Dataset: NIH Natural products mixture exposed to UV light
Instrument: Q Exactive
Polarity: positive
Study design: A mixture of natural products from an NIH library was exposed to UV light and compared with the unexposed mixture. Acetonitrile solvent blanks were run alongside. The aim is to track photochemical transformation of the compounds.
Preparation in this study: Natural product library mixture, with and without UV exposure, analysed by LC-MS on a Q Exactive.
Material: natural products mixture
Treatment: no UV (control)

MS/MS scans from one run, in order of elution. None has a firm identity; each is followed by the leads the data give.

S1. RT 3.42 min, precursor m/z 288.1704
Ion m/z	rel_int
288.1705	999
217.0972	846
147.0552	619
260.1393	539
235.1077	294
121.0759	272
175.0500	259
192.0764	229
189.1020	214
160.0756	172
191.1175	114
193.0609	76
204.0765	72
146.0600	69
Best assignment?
Tentative composition C16H22N3O2+.
Peaks:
- 121.0759: C7H9N2+ (loss of C9H13NO2)
- 146.0600: C9H8NO+ (loss of C7H14N2O)
- 147.0552: C8H7N2O+ (loss of C8H15NO)
- 160.0756: C10H10NO+ (loss of C6H12N2O)
- 175.0500: C9H7N2O2+ (loss of C7H15N)
- 189.1020: C11H13N2O+ (loss of C5H9NO)
- 191.1175: C11H15N2O+ (loss of C5H7NO)
- 192.0764: C9H10N3O2+ (loss of C7H12)
- 204.0765: C10H10N3O2+ (loss of C6H12)
- 217.0972: C12H13N2O2+ (loss of C4H9N)
- 260.1393: C14H18N3O2+ (loss of C2H4)
- 288.1705: C16H22N3O2+ (precursor)

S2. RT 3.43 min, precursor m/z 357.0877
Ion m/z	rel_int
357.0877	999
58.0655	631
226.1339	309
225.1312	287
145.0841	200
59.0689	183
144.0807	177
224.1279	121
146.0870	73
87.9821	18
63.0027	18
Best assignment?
The ion is C16H18N2NaO4S+. This ion alone may not settle the call.

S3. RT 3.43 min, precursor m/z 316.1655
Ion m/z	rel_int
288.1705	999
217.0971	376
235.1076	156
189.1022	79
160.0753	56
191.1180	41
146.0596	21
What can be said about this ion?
[M+H-H2O]+ of C17H23N3O4; best candidate, uncertain: CC(C)C(NC(=O)N1CC2CC(C1)c1cccc(=O)n1C2)C(=O)O.
Peaks:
- 160.0753: C10H10NO+ (loss of C7H12N2O2)
- 189.1022: C11H13N2O+ (loss of C6H9NO2)
- 191.1180: C11H15N2O+ (loss of C6H7NO2)
- 217.0971: C12H13N2O2+ (loss of C5H9NO)
- 235.1076: C12H15N2O3+ (loss of C5H7N)
- 288.1705: C16H22N3O2+ (loss of CO)
Structure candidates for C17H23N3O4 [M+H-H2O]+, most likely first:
- 0.70 CC(C)C(NC(=O)N1CC2CC(C1)c1cccc(=O)n1C2)C(=O)O
- 0.30 none of these

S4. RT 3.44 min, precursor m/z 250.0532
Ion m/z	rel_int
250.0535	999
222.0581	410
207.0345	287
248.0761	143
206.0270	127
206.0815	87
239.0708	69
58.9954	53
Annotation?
Ion C12H12NO3S+, likely [M+H]+ of C12H11NO3S; structure open.
Peaks:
- 58.9954: C2H3S+ (loss of C10H9NO3)
- 206.0270: C10H8NO2S+ (loss of C2H4O)
- 206.0815: C11H12NO3+ (loss of CS)
- 207.0345: C10H9NO2S+•
- 222.0581: C11H12NO2S+ (loss of CO)
- 250.0535: C12H12NO3S+ (precursor)
Structure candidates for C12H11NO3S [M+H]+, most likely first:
- 0.11 2-(3,4-dimethoxyphenyl)-1,3-thiazole-5-carbaldehyde, COc1ccc(-c2ncc(C=O)s2)cc1OC
- 0.07 2-(2,3-dimethoxyphenyl)-1,3-thiazole-4-carbaldehyde, COc1cccc(-c2nc(C=O)cs2)c1OC
- 0.82 none of these

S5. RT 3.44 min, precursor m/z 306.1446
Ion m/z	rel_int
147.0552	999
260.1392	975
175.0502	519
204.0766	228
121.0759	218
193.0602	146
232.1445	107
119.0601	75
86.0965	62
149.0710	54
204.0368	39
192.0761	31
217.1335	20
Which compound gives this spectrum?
Tentatively CC(C)CC(NC(=O)N1CC(=O)Nc2ccccc21)C(=O)O or a related isomer (C15H19N3O4, [M+H]+). Class: Carboxylic acids and derivatives.
Peaks:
- 86.0965: C5H12N+
- 119.0601: C7H7N2+ (loss of C8H13NO4)
- 121.0759: C7H9N2+ (loss of C8H11NO4)
- 147.0552: C8H7N2O+ (loss of C7H13NO3)
- 149.0710: C8H9N2O+ (loss of C7H11NO3)
- 175.0502: C9H7N2O2+ (loss of C6H13NO2)
- 193.0602: C9H9N2O3+ (loss of C6H11NO)
- 204.0766: C10H10N3O2+ (loss of C5H10O2)
- 232.1445: C13H18N3O+ (loss of C2H2O3)
- 260.1392: C14H18N3O2+ (loss of CH2O2)
Structure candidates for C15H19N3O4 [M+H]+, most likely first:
- 0.70 CC(C)CC(NC(=O)N1CC(=O)Nc2ccccc21)C(=O)O
- 0.07 CCC(C)C(NC(=O)N1CC(=O)Nc2ccccc21)C(=O)O
- 0.23 none of these

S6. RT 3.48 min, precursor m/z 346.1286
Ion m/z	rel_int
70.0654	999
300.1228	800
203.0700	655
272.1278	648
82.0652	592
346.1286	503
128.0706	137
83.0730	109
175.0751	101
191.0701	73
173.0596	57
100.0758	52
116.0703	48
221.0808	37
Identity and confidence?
[M+H]+ of C18H19NO6; best candidate, uncertain: 1-{[(4-ethyl-2-oxo-2H-chromen-7-yl)oxy]acetyl}-proline, CCc1cc(=O)oc2cc(OCC(=O)N3CCCC3C(=O)O)ccc12. Class: Carboxylic acids and derivatives.
Peaks:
- 70.0654: C4H8N+
- 82.0652: C5H8N+
- 100.0758: C5H10NO+
- 116.0703: C5H10NO2+
- 128.0706: C6H10NO2+
- 173.0596: C11H9O2+ (loss of C7H11NO4)
- 175.0751: C11H11O2+ (loss of C7H9NO4)
- 191.0701: C11H11O3+ (loss of C7H9NO3)
- 203.0700: C12H11O3+ (loss of C6H9NO3)
- 272.1278: C16H18NO3+ (loss of C2H2O3)
- 300.1228: C17H18NO4+ (loss of CH2O2)
- 346.1286: C18H20NO6+ (precursor)
Structure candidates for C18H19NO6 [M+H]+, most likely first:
- 0.55 1-{[(4-ethyl-2-oxo-2H-chromen-7-yl)oxy]acetyl}-proline, CCc1cc(=O)oc2cc(OCC(=O)N3CCCC3C(=O)O)ccc12
- 0.07 Cc1c(C)c2ccc(OCC(=O)N3CCCC3C(=O)O)cc2oc1=O (in silico)
- 0.38 none of these

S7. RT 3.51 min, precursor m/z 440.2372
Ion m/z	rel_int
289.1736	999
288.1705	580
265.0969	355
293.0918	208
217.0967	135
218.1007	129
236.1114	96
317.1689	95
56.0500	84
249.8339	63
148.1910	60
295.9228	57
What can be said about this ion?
The ion is C24H31N4O4+. Class: Lupin alkaloids. What was isolated is the M+1 isotope of that ion.

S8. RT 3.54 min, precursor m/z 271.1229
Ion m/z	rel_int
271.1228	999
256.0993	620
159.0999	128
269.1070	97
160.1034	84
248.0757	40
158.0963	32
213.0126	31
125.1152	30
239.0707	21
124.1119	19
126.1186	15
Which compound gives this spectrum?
Ion C19H15N2+, likely [M+H]+ of C19H14N2; structure open.
Peaks:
- 256.0993: C18H12N2+•
- 271.1228: C19H15N2+ (precursor)

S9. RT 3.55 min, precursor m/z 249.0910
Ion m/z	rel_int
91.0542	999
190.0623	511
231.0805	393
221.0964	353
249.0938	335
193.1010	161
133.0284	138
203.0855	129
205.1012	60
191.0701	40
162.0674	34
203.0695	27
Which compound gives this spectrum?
Ion C17H13O2+, likely [M+H]+ of C17H12O2; structure open.
Peaks:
- 91.0542: C7H7+ (loss of C10H6O2)
- 133.0284: C8H5O2+ (loss of C9H8)
- 193.1010: C15H13+ (loss of C2O2)
- 203.0855: C16H11+ (loss of CH2O2)
- 205.1012: C16H13+ (loss of CO2)
- 221.0964: C16H13O+ (loss of CO)
- 231.0805: C17H11O+ (loss of H2O)
Structure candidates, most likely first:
- 0.10 5-phenyl-3-(phenylmethylene)furan-2(3H)-one, O=C1OC(c2ccccc2)=CC1=Cc1ccccc1 as [M+H]+
- 0.05 microperfuranone, O=C1OC(O)C(Cc2ccccc2)=C1c1ccccc1 as [M+H-H2O]+
- 0.04 3-(1,3-dihydroinden-2-ylidene)-2-benzofuran-1-one, O=C1OC(=C2Cc3ccccc3C2)c2ccccc21 as [M+H]+
- 0.81 none of these

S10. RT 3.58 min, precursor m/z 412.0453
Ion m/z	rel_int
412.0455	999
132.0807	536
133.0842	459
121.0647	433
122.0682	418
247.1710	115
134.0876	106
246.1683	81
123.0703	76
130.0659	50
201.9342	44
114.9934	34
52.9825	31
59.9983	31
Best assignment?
Fragments with one fitting formula: 132.0807 C9H10N+, 121.0647 C8H9O+.

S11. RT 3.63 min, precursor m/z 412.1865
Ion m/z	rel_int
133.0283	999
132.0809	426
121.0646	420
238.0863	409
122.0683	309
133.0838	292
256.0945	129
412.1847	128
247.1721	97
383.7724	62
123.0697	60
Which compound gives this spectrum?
Formula candidates: C22H26N3O5+, score 0.87. The first would be C22H25N3O5 as [M+H]+. Assuming C22H26N3O5+: assigned ions: 238.0863 C15H12NO2+, 133.0283 C8H5O2+, 132.0809 C9H10N+, 121.0646 C8H9O+.

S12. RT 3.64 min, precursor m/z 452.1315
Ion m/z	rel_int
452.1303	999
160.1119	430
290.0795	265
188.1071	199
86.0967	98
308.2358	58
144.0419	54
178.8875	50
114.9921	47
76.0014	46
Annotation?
Precursor loses C6H10O5 to 290.0795. Fragments with one fitting formula: 160.1119 C11H14N+, 86.0967 C5H12N+. Commonly read as 86.0967 (leucine or isoleucine immonium), though other structures fit. Formula candidates: C19H27KNO9+, score 0.23.

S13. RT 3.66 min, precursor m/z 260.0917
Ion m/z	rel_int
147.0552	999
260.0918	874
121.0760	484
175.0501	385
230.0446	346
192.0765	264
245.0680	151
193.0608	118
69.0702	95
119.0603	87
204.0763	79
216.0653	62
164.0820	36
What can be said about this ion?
Fragments with one fitting formula: 121.0760 C7H9N2+, 119.0603 C7H7N2+, 69.0702 C5H9+.

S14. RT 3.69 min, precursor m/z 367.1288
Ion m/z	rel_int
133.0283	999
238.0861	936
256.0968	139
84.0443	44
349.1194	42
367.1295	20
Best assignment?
Likely COc1cccc(NC(=O)C2CCC(=O)N2C2OC(=O)c3ccccc32)c1 or a close isomer (C20H18N2O5, [M+H]+). Class: Carboxylic acids and derivatives.
Peaks:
- 84.0443: C4H6NO+
- 133.0283: C8H5O2+
- 238.0861: C15H12NO2+ (loss of C5H7NO3)
- 256.0968: C15H14NO3+ (loss of C5H5NO2)
- 367.1295: C20H19N2O5+ (precursor)
Structure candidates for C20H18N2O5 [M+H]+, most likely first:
- 0.08 COc1cccc(NC(=O)C2CCC(=O)N2C2OC(=O)c3ccccc32)c1
- 0.03 COc1ccc(NC(=O)C2CCC(=O)N2C2OC(=O)c3ccccc32)cc1
- 0.89 none of these

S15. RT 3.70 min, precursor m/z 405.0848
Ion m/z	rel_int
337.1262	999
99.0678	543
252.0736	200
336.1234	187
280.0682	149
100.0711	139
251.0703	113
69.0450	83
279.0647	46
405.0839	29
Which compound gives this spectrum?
The ion is C20H18KN2O5+. This ion alone may not settle the call.

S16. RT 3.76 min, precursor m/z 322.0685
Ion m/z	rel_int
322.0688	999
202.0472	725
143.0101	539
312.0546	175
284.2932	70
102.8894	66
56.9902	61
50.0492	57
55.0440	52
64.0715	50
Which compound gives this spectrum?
Tentative composition C16H13NNaO5+.
Peaks:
- 143.0101: C7H4NaO2+ (loss of C9H9NO3)
- 202.0472: C9H9NNaO3+ (loss of C7H4O2)
- 322.0688: C16H13NNaO5+ (precursor)

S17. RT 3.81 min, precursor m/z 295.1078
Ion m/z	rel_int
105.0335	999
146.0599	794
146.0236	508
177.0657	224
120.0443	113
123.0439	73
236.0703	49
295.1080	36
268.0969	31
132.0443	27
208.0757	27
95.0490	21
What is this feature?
Likely cyclopenin, CN1C(=O)c2ccccc2N=C(O)C12OC2c1ccccc1 (C17H14N2O3, [M+H]+).
Peaks:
- 105.0335: C7H5O+ benzoyl
- 120.0443: C7H6NO+ (loss of C10H9NO2)
- 123.0439: C7H7O2+ (loss of C10H8N2O)
- 146.0599: C9H8NO+ (loss of C8H7NO2)
- 177.0657: C9H9N2O2+ (loss of C8H6O)
- 236.0703: C15H10NO2+ (loss of C2H5NO)
- 295.1080: C17H15N2O3+ (precursor)
Structure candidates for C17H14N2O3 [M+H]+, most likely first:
- 0.81 cyclopenin, CN1C(=O)c2ccccc2N=C(O)C12OC2c1ccccc1
- 0.19 none of these

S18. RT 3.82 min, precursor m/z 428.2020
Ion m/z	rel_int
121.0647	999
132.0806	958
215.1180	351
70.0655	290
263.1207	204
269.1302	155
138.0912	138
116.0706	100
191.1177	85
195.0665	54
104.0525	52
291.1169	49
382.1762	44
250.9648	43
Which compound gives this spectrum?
Fragments with one fitting formula: 138.0912 C8H12NO+, 132.0806 C9H10N+, 121.0647 C8H9O+, 116.0706 C5H10NO2+, 70.0655 C4H8N+. Commonly read as 70.0655 (proline immonium), though other structures fit.

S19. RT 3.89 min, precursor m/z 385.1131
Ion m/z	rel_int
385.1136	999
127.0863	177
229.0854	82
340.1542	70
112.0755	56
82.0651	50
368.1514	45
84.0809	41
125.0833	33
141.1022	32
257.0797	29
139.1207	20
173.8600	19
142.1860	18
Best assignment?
Fragments with one fitting formula: 141.1022 C7H13N2O+, 127.0863 C6H11N2O+, 112.0755 C6H10NO+, 84.0809 C5H10N+, 82.0651 C5H8N+. Commonly read as 84.0809 (lysine or pipecolate immonium), though other structures fit.

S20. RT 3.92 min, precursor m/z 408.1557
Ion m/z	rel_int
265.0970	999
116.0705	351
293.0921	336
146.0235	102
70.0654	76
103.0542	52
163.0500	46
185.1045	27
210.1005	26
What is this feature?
Likely O=C(O)C1CCCN1C(=O)C(Cc1ccccc1)n1c(O)nc2ccccc2c1=O (C22H21N3O5, [M+H]+). Class: Carboxylic acids and derivatives.
Peaks:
- 70.0654: C4H8N+ pyrrolinium (proline/pyrrolidine immonium)
- 103.0542: C8H7+
- 116.0705: C5H10NO2+ (*N1CCCC1C(=O)O)
- 163.0500: C8H7N2O2+ (*n1c(O)nc2ccccc2c1=O)
- 265.0970: C16H13N2O2+ (*C(Cc1ccccc1)n1c(O)nc2ccccc2c1=O)
- 293.0921: C17H13N2O3+ (*C(=O)C(Cc1ccccc1)n1c(O)nc2ccccc2c1=O)
Structure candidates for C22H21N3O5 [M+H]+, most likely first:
- 0.83 O=C(O)C1CCCN1C(=O)C(Cc1ccccc1)n1c(O)nc2ccccc2c1=O
- 0.17 none of these

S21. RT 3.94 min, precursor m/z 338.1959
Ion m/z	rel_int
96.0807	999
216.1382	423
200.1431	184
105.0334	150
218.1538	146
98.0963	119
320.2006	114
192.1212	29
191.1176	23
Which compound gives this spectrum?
Formula candidates: C18H28NO5+, score 0.85. Assuming C18H28NO5+: main product ions: 218.1538 C14H20NO+, 216.1382 C14H18NO+, 200.1431 C14H18N+, 105.0334 C7H5O+, 98.0963 C6H12N+, 96.0807 C6H10N+.

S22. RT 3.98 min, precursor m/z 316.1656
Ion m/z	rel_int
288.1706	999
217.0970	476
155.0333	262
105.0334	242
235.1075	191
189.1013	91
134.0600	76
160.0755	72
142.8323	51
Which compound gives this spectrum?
[M+H-H2O]+ of C17H23N3O4; best candidate, uncertain: CC(C)C(NC(=O)N1CC2CC(C1)c1cccc(=O)n1C2)C(=O)O. Class: Lupin alkaloids.
Peaks:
- 105.0334: C7H5O+
- 134.0600: C8H8NO+ (loss of C9H14N2O2)
- 155.0333: C5H5N3O3+•
- 160.0755: C10H10NO+ (loss of C7H12N2O2)
- 189.1013: C11H13N2O+ (loss of C6H9NO2)
- 217.0970: C12H13N2O2+ (loss of C5H9NO)
- 235.1075: C12H15N2O3+ (loss of C5H7N)
- 288.1706: C16H22N3O2+ (loss of CO)
Structure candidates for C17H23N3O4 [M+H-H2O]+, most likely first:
- 0.66 CC(C)C(NC(=O)N1CC2CC(C1)c1cccc(=O)n1C2)C(=O)O
- 0.34 none of these

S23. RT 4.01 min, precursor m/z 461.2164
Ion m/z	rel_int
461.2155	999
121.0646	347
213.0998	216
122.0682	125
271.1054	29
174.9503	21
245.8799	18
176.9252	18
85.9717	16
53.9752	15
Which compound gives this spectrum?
Likely COc1cccc(NC(=O)C(NC(=O)N2CC3CC(C2)c2cccc(=O)n2C3)C(C)C)c1 or a close isomer (C24H30N4O4, [M+Na]+). Class: Lupin alkaloids. This ion alone may not settle the call.
Peaks:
- 121.0646: C8H9O+
- 213.0998: C11H14N2NaO+
- 271.1054: C13H16N2NaO3+ (loss of C11H14N2O)
- 461.2155: C24H30N4NaO4+ (precursor)

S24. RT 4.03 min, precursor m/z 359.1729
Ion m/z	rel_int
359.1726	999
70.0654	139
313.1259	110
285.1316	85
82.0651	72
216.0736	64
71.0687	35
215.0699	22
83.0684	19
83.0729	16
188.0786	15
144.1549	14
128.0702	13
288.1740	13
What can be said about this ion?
Fragments with one fitting formula: 128.0702 C6H10NO2+, 82.0651 C5H8N+, 70.0654 C4H8N+. Commonly read as 70.0654 (proline immonium), though other structures fit.

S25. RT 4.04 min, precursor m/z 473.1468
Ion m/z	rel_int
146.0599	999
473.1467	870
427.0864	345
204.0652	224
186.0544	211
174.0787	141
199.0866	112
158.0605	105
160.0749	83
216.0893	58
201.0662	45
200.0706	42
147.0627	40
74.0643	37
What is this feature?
Tentatively CCc1cc(=O)oc2c(C)c(OCC(=O)N3CC4CC(C3)c3cccc(=O)n3C4)ccc12 or a related isomer (C25H26N2O5, [M+K]+). This ion alone may not settle the call.
Peaks:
- 146.0599: C9H8NO+
- 158.0605: C10H8NO+
- 160.0749: C10H10NO+
- 174.0787: C10H10N2O+•
- 186.0544: C11H8NO2+
- 199.0866: C12H11N2O+
- 200.0706: C12H10NO2+
- 201.0662: C11H9N2O2+
- 204.0652: C11H10NO3+
- 473.1467: C25H26KN2O5+ (precursor)

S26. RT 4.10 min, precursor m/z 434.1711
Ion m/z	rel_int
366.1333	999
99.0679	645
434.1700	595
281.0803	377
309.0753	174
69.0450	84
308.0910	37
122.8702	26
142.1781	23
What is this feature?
Likely COc1ccc(-c2cc(=O)oc3cc(OCC(=O)NCCCn4ccnc4)ccc23)cc1 (C24H23N3O5, [M+H]+). Class: Neoflavonoids.
Peaks:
- 69.0450: C3H5N2+
- 281.0803: C17H13O4+ (*COc1ccc2c(-c3ccc(OC)cc3)cc(=O)oc2c1)
- 309.0753: C18H13O5+ (*C(=O)COc1ccc2c(-c3ccc(OC)cc3)cc(=O)oc2c1)
- 366.1333: C21H20NO5+ (*CCCNC(=O)COc1ccc2c(-c3ccc(OC)cc3)cc(=O)oc2c1)
- 434.1700: C24H24N3O5+ (precursor)
Structure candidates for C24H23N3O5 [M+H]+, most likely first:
- 0.77 COc1ccc(-c2cc(=O)oc3cc(OCC(=O)NCCCn4ccnc4)ccc23)cc1
- 0.23 none of these

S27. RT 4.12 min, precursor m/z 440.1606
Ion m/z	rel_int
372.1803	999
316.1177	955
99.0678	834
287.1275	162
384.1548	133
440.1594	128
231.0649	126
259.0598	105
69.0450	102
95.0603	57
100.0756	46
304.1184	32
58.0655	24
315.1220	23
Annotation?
Fragments with one fitting formula: 95.0603 C5H7N2+, 69.0450 C3H5N2+.

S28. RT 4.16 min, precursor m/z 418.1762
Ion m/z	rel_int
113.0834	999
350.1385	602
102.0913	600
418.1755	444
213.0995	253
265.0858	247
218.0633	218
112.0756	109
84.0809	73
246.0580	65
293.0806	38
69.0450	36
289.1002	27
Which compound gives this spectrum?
Likely CC(Oc1ccc2c(-c3ccccc3)cc(=O)oc2c1)C(=O)NCCCn1ccnc1 (C24H23N3O4, [M+H]+). Class: Neoflavonoids.
Peaks:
- 84.0809: C5H10N+
- 102.0913: C5H12NO+
- 112.0756: C6H10NO+
- 213.0995: C10H15NO4+•
- 265.0858: C17H13O3+ (*C(C)Oc1ccc2c(-c3ccccc3)cc(=O)oc2c1)
- 350.1385: C21H20NO4+ (*CCCNC(=O)C(C)Oc1ccc2c(-c3ccccc3)cc(=O)oc2c1)
- 418.1755: C24H24N3O4+ (precursor)
Structure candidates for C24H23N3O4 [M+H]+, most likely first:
- 0.75 CC(Oc1ccc2c(-c3ccccc3)cc(=O)oc2c1)C(=O)NCCCn1ccnc1
- 0.25 none of these

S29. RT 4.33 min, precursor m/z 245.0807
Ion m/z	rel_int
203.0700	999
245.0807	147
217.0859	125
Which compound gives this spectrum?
Ion C14H13O4+, likely [M+H]+ of C14H12O4; structure open.
Peaks:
- 203.0700: C12H11O3+ (loss of C2H2O)
- 217.0859: C13H13O3+ (loss of CO)
- 245.0807: C14H13O4+ (precursor)
